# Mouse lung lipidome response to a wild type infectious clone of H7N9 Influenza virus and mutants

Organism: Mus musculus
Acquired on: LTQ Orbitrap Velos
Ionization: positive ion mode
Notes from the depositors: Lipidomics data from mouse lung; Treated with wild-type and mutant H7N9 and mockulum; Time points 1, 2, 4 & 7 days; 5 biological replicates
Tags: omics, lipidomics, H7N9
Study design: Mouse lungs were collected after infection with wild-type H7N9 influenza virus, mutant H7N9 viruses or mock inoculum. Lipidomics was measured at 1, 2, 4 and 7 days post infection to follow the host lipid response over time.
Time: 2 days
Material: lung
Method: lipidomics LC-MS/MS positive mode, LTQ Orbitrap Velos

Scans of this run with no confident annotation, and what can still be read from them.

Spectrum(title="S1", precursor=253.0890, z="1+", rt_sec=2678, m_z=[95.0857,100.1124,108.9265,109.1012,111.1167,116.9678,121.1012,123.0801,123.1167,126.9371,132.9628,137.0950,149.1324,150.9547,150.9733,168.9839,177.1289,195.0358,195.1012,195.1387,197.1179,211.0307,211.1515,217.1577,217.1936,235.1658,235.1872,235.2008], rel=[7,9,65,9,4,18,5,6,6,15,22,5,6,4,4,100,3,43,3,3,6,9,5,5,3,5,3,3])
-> Small ions: 149.1324 C11H17+, 123.1167 C9H15+, 109.1012 C8H13+, 95.0857 C7H11+.

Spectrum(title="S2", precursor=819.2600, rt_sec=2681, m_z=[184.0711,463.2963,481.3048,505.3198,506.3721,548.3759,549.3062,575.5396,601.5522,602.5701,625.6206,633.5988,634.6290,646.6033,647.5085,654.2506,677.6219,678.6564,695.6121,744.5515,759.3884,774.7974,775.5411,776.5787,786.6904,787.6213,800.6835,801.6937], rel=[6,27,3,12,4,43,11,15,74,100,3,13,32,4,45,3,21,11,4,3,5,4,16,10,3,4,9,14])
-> Tentative composition C44H44NaO14+. Much of the strong signal is not assigned to this ion.

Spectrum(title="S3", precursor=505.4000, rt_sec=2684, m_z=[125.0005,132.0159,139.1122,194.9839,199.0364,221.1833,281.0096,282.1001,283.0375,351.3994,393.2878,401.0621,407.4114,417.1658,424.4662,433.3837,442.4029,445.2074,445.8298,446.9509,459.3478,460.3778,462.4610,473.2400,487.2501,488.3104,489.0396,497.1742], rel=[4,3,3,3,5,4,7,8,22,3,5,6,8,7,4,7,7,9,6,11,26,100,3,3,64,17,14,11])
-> Tentative composition C30H53N2O4+.

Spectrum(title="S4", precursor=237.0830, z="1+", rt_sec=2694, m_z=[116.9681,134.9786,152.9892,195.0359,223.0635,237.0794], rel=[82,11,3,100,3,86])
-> Likely calcium adduct ion: CaC8H21O3S+. Estimated probability 0.93.

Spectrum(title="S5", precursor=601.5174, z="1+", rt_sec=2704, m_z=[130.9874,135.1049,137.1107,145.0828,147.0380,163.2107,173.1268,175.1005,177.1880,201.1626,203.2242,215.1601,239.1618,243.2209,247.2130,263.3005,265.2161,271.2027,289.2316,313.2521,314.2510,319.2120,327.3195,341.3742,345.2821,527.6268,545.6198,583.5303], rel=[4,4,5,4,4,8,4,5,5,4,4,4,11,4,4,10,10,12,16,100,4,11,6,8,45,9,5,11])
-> Tentative composition C39H69O4+.

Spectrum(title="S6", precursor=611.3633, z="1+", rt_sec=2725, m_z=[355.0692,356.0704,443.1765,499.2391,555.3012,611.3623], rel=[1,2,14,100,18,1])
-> Tentative composition C40H52O3P+. Likely class: Benzene and substituted derivatives. Estimated probability 0.66.
Fragment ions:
- m/z 443.1765 C28H28O3P+
- m/z 499.2391 C32H36O3P+
- m/z 555.3012 C36H44O3P+
- m/z 611.3623 C40H52O3P+ (precursor)
Structure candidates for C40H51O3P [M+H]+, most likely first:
- 10% CC(C)(C)c1ccc(OP(Oc2ccc(-c3ccccc3)cc2)Oc2ccc(C(C)(C)C)cc2C(C)(C)C)c(C(C)(C)C)c1 (in silico)
- 90% not listed

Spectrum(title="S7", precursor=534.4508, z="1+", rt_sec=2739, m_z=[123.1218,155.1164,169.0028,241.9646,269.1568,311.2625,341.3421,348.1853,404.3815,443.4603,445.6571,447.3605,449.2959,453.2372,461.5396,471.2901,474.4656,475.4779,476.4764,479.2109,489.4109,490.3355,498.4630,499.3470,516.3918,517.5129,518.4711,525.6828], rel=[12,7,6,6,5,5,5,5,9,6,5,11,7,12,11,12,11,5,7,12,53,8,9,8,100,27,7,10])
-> Tentative composition C33H60NO4+. Much of the strong signal is not assigned to this ion.

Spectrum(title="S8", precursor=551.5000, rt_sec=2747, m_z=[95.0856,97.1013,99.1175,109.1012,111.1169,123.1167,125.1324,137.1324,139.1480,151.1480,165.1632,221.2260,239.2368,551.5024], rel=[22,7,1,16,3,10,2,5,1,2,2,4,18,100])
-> Ion formula C35H67O4+; adduct and structure open. Likely class: Glycerolipids. Estimated probability 1.00.
Fragment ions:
- m/z 95.0856 C7H11+
- m/z 97.1013 C7H13+
- m/z 109.1012 C8H13+
- m/z 111.1169 C8H15+
- m/z 123.1167 C9H15+
- m/z 125.1324 C9H17+
- m/z 137.1324 C10H17+
- m/z 139.1480 C10H19+
- m/z 151.1480 C11H19+
- m/z 165.1632 C12H21+
- m/z 221.2260 C16H29+
- m/z 239.2368 C16H31O+
- m/z 551.5024 C35H67O4+ (precursor)

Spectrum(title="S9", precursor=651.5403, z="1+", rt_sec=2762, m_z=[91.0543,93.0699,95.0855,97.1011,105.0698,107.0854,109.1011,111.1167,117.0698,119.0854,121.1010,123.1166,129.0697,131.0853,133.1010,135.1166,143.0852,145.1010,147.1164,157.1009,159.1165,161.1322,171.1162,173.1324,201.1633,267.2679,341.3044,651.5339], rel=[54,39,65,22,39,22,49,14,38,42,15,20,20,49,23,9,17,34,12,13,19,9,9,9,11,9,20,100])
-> Formula candidates: C36H75O9+, score 0.33. Small ions: 173.1324 C13H17+, 171.1162 C13H15+, 161.1322 C12H17+, 159.1165 C12H15+, 157.1009 C12H13+, 147.1164 C11H15+, 145.1010 C11H13+, 143.0852 C11H11+, 135.1166 C10H15+, 133.1010 C10H13+, 131.0853 C10H11+, 129.0697 C10H9+, 123.1166 C9H15+, 121.1010 C9H13+, 119.0854 C9H11+, 117.0698 C9H9+, 111.1167 C8H15+, 109.1011 C8H13+, 107.0854 C8H11+, 105.0698 C8H9+, 97.1011 C7H13+, 95.0855 C7H11+, 93.0699 C7H9+, 91.0543 C7H7+. Often a marker: 91.0543 (benzyl or tropylium); isomers are possible.

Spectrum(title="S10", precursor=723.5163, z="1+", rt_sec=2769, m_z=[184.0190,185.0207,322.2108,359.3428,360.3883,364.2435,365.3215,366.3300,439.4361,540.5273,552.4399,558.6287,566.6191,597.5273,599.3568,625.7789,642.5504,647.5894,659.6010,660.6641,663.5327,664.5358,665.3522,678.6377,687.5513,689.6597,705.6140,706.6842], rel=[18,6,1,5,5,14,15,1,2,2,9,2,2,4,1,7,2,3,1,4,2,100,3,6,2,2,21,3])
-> Tentative composition C38H76O10P+. Another ion of the same compound would help confirm this. Much of the strong signal is not assigned to this ion.

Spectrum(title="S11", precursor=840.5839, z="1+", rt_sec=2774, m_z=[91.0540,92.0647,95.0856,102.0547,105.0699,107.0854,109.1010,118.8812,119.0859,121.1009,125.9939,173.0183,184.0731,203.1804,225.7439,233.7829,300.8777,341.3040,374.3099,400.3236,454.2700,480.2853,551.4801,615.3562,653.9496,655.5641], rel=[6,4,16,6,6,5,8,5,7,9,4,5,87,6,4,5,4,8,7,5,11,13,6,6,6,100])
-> Small ions: 121.1009 C9H13+, 119.0859 C9H11+, 109.1010 C8H13+, 107.0854 C8H11+, 105.0699 C8H9+, 102.0547 C4H8NO2+, 95.0856 C7H11+, 91.0540 C7H7+.

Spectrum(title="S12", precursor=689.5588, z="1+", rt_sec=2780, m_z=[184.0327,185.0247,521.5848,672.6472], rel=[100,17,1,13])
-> Tentative composition C38H78N2O6P+. A better scan would help confirm this.

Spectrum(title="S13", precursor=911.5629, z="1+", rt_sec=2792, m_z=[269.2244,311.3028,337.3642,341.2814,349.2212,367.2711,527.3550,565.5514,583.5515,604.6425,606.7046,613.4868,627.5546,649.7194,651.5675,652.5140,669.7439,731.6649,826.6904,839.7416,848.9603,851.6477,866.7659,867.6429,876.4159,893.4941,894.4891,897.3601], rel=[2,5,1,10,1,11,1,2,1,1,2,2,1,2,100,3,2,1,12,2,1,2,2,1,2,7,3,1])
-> Ion formula C49H84O13P+; adduct and structure open. A better scan would help confirm this.

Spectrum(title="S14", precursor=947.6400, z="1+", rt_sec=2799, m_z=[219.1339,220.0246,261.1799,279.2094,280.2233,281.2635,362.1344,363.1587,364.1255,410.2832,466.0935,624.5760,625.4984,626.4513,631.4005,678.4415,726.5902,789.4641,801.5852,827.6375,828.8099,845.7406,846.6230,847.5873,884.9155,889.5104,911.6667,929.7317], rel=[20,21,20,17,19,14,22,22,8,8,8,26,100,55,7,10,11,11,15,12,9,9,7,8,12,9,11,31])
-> Precursor loses HCl to 911.6667, C6H10O4 to 801.5852.

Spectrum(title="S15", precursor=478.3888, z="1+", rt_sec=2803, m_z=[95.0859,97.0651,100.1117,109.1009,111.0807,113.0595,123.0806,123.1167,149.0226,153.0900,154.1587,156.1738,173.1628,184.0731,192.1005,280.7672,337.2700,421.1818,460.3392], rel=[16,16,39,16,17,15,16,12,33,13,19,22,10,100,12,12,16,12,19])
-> Small ions: 154.1587 C10H20N+, 123.1167 C9H15+, 123.0806 C8H11O+, 111.0807 C7H11O+, 109.1009 C8H13+, 100.1117 C6H14N+, 97.0651 C6H9O+, 95.0859 C7H11+.

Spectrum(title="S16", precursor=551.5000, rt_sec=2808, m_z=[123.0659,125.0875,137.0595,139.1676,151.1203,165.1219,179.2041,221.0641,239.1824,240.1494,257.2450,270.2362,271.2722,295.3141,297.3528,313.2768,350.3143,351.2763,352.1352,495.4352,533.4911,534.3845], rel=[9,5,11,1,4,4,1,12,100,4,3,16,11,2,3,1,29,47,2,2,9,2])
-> Ion formula C35H67O4+; adduct and structure open. A better scan would help confirm this.

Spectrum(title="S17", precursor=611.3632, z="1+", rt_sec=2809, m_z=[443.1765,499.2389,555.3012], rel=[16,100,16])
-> Tentative composition C40H52O3P+. Likely class: Benzene and substituted derivatives. Estimated probability 0.66.
Fragment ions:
- m/z 443.1765 C28H28O3P+
- m/z 499.2389 C32H36O3P+
- m/z 555.3012 C36H44O3P+
Structure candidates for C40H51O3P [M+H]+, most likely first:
- 10% CC(C)(C)c1ccc(OP(Oc2ccc(-c3ccccc3)cc2)Oc2ccc(C(C)(C)C)cc2C(C)(C)C)c(C(C)(C)C)c1 (in silico)
- 90% not listed

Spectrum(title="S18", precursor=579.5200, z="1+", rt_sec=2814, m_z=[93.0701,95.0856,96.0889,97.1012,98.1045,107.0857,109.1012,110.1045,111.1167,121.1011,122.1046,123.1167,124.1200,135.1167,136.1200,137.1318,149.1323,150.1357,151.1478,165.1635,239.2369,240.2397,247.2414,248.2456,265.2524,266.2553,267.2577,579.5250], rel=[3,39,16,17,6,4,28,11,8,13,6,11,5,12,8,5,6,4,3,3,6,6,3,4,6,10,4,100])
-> Small ions: 165.1635 C12H21+, 151.1478 C11H19+, 149.1323 C11H17+, 137.1318 C10H17+, 135.1167 C10H15+, 123.1167 C9H15+, 121.1011 C9H13+, 111.1167 C8H15+, 109.1012 C8H13+, 107.0857 C8H11+, 97.1012 C7H13+, 95.0856 C7H11+, 93.0701 C7H9+.

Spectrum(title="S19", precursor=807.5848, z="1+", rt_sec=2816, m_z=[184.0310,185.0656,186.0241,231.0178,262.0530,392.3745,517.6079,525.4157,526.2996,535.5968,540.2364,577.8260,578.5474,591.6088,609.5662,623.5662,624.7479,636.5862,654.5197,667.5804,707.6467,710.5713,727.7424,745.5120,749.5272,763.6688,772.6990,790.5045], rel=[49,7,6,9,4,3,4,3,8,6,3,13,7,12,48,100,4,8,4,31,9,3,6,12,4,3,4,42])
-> Probably PC 34:2;O2, C42H80NO10P, as [M+NH4]+. A better scan would help confirm this. Estimated probability 0.74.
Fragment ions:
- m/z 185.0656 C5H13O7+
- m/z 591.6088 C40H79O2+
- m/z 667.5804 C41H80O4P+
- m/z 745.5120 C39H74N2O9P+
